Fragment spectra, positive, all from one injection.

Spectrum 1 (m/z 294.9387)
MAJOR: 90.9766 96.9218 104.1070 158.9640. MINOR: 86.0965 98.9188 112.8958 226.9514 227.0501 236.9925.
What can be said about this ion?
Likely inorganic or metal-containing ion. Estimated probability 0.80. RT = 14 s

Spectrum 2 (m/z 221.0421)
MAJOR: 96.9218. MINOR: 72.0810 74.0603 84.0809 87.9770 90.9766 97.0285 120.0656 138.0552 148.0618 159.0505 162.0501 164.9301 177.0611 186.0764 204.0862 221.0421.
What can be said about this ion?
Ion formula probably C9H10NaO5+. This ion alone may not settle the call. Some main peaks are unassigned, so the spectrum may be mixed. RT = 15 s

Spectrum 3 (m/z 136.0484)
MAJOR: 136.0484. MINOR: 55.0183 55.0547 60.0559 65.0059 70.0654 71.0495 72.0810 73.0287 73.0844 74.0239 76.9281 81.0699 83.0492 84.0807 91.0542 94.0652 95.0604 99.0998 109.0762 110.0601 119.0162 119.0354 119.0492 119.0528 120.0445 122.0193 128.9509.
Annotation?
Ion formula probably C4H7N3NaO+. This ion alone may not settle the call. RT = 16 s

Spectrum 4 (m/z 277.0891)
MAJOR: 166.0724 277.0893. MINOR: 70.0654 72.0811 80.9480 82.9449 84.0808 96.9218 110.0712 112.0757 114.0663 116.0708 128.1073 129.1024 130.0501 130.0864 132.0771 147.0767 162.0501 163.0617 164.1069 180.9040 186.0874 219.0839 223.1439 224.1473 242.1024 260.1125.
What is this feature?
Fragments with one fitting formula: 130.0864 C6H12NO2+, 116.0708 C5H10NO2+, 114.0663 C4H8N3O+, 84.0808 C5H10N+, 72.0811 C4H10N+, 70.0654 C4H8N+. Often a marker: 84.0808 (lysine or pipecolate immonium); isomers are possible. RT = 18 s

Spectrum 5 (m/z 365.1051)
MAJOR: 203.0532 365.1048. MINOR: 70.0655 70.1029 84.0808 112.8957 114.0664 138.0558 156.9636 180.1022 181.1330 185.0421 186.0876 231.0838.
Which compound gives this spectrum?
Neutral losses: C6H10O5 to 203.0532, C6H12O6 to 185.0421. Fragments with one fitting formula: 114.0664 C4H8N3O+, 84.0808 C5H10N+, 70.0655 C4H8N+. Often a marker: 84.0808 (lysine or pipecolate immonium); isomers are possible. RT = 18 s

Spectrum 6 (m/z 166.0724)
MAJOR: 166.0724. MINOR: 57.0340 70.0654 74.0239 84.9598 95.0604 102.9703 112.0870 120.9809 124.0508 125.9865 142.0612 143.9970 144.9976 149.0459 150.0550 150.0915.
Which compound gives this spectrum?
Ion C6H8N5O+, likely [M+H]+ of C6H7N5O; structure open. RT = 18 s

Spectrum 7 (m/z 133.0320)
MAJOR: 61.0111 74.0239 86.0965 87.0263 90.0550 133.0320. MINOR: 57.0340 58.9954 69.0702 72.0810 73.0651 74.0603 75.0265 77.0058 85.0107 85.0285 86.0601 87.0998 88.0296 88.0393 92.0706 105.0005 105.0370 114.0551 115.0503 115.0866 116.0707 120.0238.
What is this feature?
Neutral losses: CH2O2 to 87.0263, CH4S to 85.0285. Fragments with one fitting formula: 85.0285 C4H5O2+, 69.0702 C5H9+, 57.0340 C3H5O+. RT = 19 s

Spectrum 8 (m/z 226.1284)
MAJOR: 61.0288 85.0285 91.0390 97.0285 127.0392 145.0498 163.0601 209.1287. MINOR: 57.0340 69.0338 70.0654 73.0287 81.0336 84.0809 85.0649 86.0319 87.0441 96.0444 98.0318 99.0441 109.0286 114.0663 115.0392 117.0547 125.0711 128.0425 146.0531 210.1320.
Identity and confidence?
Tentatively Eleutheroside C, CCOC1OC(CO)C(O)C(O)C1O or a related isomer (C8H16O6, [M+NH4]+). Estimated probability 0.55. RT = 19 s.
Annotated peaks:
- 57.0340 C3H5O+ loss of C5H15NO5
- 61.0288 C2H5O2+ loss of C6H15NO4
- 69.0338 C4H5O+ loss of C4H15NO5
- 73.0287 C3H5O2+ loss of C5H15NO4
- 85.0285 C4H5O2+ loss of C4H15NO4
- 91.0390 C3H7O3+ loss of C5H13NO3
- 97.0285 C5H5O2+ loss of C3H15NO4
- 99.0441 C5H7O2+ loss of C3H13NO4
- 127.0392 C6H7O3+ loss of C2H13NO3
- 145.0498 C6H9O4+ loss of C2H11NO2
- 163.0601 C6H11O5+ loss of C2H9NO
Candidates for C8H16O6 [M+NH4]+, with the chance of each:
- Eleutheroside C, CCOC1OC(CO)C(O)C(O)C1O: 0.55
- not listed: 0.45

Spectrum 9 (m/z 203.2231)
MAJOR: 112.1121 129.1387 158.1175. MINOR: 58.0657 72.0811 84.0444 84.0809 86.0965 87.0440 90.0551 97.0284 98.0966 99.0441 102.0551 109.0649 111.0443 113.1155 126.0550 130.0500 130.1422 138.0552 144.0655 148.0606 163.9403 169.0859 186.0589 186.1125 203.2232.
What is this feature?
Likely Spermine, NCCCNCCCCNCCCN (C10H26N4, [M+H]+). Some main peaks are unassigned, so the spectrum may be mixed. RT = 28 s

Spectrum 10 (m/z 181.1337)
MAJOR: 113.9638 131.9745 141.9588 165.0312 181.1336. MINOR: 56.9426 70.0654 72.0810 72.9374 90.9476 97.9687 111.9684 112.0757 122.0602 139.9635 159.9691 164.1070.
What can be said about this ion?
Ion formula probably C10H17N2O+. This ion alone may not settle the call. Some main peaks are unassigned, so the spectrum may be mixed. RT = 31 s

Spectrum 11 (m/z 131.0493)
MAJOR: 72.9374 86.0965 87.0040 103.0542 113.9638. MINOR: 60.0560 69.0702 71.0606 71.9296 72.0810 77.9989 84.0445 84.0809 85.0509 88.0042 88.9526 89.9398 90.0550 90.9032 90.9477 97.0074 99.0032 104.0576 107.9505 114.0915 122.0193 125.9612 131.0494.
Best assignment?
Neutral losses: CO to 103.0542. Fragments with one fitting formula: 103.0542 C8H7+, 84.0809 C5H10N+, 69.0702 C5H9+. RT = 31 s

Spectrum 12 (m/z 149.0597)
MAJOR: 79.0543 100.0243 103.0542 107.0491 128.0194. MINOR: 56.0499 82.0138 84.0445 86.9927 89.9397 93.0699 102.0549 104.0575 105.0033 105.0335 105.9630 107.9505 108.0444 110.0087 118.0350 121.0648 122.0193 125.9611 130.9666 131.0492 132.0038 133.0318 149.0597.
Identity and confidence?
Ion C9H9O2+, likely [M+H]+ of C9H8O2; structure open. Estimated probability 0.81. RT = 32 s.
Annotated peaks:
- 79.0543 C6H7+ loss of C3H2O2
- 93.0699 C7H9+ loss of C2O2
- 103.0542 C8H7+ loss of CH2O2
- 105.0335 C7H5O+ loss of C2H4O
- 107.0491 C7H7O+ loss of C2H2O
- 121.0648 C8H9O+ loss of CO
- 131.0492 C9H7O+ loss of H2O
- 149.0597 precursor
Candidates, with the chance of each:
- O=C(O)CC(O)c1ccccc1 as [M+H-H2O]+: 0.16
- 3-Isochromanone, O=C1Cc2ccccc2CO1 as [M+H]+: 0.03
- not listed: 0.81

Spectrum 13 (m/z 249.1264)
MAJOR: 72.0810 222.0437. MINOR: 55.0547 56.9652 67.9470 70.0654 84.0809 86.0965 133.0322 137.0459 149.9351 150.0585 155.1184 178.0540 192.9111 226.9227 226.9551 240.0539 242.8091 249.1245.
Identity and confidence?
Tentatively CSCCC(NC(=O)C(N)C(C)C)C(=O)O or a related isomer (C10H20N2O3S, [M+H]+). Likely class: Carboxylic acids and derivatives. Estimated probability 0.60. RT = 33 s.
Annotated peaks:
- 55.0547 C4H7+ loss of C6H14N2O3S
- 70.0654 C4H8N+ loss of C6H13NO3S
- 72.0810 C4H10N+ loss of C6H11NO3S
- 84.0809 C5H10N+ loss of C5H11NO3S
- 133.0322 C5H9O2S+ loss of C5H12N2O
- 150.0585 C5H12NO2S+ loss of C5H9NO
- 249.1245 precursor
Candidates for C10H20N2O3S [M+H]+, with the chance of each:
- CSCCC(NC(=O)C(N)C(C)C)C(=O)O: 0.60
- not listed: 0.40

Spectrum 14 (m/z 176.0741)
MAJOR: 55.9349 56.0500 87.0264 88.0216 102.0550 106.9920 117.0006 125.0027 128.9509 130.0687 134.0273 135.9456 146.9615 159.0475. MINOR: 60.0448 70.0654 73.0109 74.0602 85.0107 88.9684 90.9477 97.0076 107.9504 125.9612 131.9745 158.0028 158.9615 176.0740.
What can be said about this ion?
Ion formula probably C7H14NO2S+. The call may need more than this one scan. Estimated probability 0.82. RT = 33 s.
Annotated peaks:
- 56.0500 C3H6N+ loss of C4H8O2S
- 60.0448 C2H6NO+ loss of C5H8OS
- 70.0654 C4H8N+ loss of C3H6O2S
- 73.0109 C3H5S+ loss of C4H9NO2
- 74.0602 C3H8NO+ loss of C4H6OS
- 85.0107 C4H5S+ loss of C3H9NO2
- 87.0264 C4H7S+ loss of C3H7NO2
- 88.0216 C3H6NS+ loss of C4H8O2
- 88.9684 C2HO2S+ loss of C5H13N
- 102.0550 C4H8NO2+ loss of C3H6S
- 117.0006 C4H5O2S+ loss of C3H9N
- 130.0687 C6H12NS+ loss of CH2O2
- 134.0273 C4H8NO2S+ loss of C3H6
- 159.0475 C7H11O2S+ loss of NH3
- 176.0740 precursor

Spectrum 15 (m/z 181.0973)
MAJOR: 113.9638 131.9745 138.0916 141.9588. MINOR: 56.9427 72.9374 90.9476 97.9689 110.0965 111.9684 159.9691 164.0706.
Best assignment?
Composition C9H13N2O2+; not identified further. Some main peaks are unassigned, so the spectrum may be mixed. RT = 41 s

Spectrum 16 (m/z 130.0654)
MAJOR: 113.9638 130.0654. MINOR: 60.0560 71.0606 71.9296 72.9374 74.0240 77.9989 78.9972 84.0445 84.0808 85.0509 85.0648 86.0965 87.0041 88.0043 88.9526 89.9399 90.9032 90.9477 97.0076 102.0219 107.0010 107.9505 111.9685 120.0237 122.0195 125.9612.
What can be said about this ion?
Ion formula probably C9H8N+. The call may need more than this one scan. RT = 43 s

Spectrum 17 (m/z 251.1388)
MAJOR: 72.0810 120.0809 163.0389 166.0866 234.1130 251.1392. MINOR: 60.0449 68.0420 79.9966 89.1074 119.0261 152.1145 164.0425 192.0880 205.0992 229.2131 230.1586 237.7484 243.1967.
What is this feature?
[M+H]+ of C13H18N2O3; best candidate, uncertain: Caffeoyl putrescin, NCCCCNC(=O)C=Cc1ccc(O)c(O)c1. Likely class: Cinnamic acids and derivatives. Estimated probability 0.64. RT = 54 s.
Annotated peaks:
- 60.0449 C2H6NO+ loss of C11H13NO2
- 72.0810 C4H10N+ loss of C9H9NO3
- 89.1074 C4H13N2+ loss of C9H6O3
- 120.0809 C8H10N+ loss of C5H9NO3
- 163.0389 C9H7O3+ loss of C4H12N2
- 166.0866 C9H12NO2+ loss of C4H7NO
- 234.1130 C13H16NO3+ loss of NH3
- 251.1392 precursor
Candidates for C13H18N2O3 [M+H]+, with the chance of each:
- Caffeoyl putrescin, NCCCCNC(=O)C=Cc1ccc(O)c(O)c1: 0.64
- 4,4-diamino-1-(3,4-dihydroxyphenyl)hept-1-en-3-one, CCCC(N)(N)C(=O)C=Cc1ccc(O)c(O)c1: 0.04
- not listed: 0.32

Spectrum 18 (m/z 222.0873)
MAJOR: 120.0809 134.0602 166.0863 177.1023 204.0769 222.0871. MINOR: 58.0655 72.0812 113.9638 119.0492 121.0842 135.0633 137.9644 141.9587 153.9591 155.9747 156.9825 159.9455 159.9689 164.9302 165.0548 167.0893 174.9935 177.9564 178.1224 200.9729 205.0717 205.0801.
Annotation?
Ion formula probably C10H12N3O3+. Estimated probability 0.57. RT = 55 s.
Annotated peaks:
- 58.0655 C3H8N+ loss of C7H4N2O3
- 120.0809 C8H10N+ loss of C2H2N2O3
- 134.0602 C8H8NO+ loss of C2H4N2O2
- 165.0548 C9H9O3+ loss of CH3N3
- 166.0863 C9H12NO2+ loss of CN2O
- 204.0769 C10H10N3O2+ loss of H2O
- 222.0871 precursor

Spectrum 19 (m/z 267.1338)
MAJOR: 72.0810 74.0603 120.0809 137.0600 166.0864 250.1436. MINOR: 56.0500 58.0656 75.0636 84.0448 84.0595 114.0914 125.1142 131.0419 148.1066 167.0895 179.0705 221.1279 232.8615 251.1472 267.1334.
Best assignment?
Likely H-Thr-Phe-OH, CC(O)C(N)C(=O)NC(Cc1ccccc1)C(=O)O or a close isomer (C13H18N2O4, [M+H]+). Estimated probability 0.82. RT = 60 s.
Annotated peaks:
- 56.0500 C3H6N+
- 58.0656 C3H8N+
- 72.0810 C4H10N+ loss of C9H9NO4
- 74.0603 C3H8NO+ loss of C10H11NO3
- 120.0809 C8H10N+ loss of C5H9NO4
- 137.0600 C8H9O2+ loss of C5H10N2O2
- 166.0864 C9H12NO2+ loss of C4H7NO2
- 179.0705 C10H11O3+ loss of C3H8N2O
- 221.1279 C12H17N2O2+ loss of CH2O2
- 267.1334 precursor
Candidates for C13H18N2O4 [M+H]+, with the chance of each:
- H-Thr-Phe-OH, CC(O)C(N)C(=O)NC(Cc1ccccc1)C(=O)O: 0.82
- not listed: 0.18

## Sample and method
Species: Homo sapiens
Acquired on: Q Exactive
Sample metadata: material: stool; clinical group: schizophrenia; method: positive mode, Q Exactive
Title: Schizophrenia and aging study
Tags: Metabolomics, Stool, LC/MS
MassIVE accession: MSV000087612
